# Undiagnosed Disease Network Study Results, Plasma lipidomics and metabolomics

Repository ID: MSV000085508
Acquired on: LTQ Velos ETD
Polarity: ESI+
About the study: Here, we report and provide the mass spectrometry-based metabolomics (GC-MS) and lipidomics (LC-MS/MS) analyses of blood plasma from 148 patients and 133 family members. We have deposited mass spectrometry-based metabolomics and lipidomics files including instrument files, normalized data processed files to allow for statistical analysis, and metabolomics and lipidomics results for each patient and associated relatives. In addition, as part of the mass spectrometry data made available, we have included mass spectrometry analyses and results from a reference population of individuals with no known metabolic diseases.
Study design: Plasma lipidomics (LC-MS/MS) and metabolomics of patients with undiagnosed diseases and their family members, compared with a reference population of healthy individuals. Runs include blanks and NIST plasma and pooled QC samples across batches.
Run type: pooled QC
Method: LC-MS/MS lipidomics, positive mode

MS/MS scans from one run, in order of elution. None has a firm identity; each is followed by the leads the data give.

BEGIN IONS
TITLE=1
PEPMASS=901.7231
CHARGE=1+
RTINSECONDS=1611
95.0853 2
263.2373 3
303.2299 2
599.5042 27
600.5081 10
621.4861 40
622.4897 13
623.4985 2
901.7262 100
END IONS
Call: Best ion formula, uncertain: C57H98NaO6+.
Peak formulas, by exact mass: 95.0853 C7H11+; 263.2373 C18H31O+; 303.2299 C18H32NaO2+; 599.5042 C39H67O4+; 623.4985 C39H68NaO4+; 901.7262 C57H98NaO6+ precursor

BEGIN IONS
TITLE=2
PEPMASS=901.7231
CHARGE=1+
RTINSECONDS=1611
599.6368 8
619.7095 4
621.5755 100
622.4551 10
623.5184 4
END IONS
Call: The ion is C57H98NaO6+. A better scan would help confirm this.

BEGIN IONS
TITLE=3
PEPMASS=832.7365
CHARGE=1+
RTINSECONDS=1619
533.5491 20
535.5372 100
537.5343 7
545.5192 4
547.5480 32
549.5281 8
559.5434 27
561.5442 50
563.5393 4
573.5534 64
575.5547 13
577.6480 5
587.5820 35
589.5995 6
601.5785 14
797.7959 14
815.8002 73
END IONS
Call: Best ion formula, uncertain: C52H98NO6+. A better scan would help confirm this.
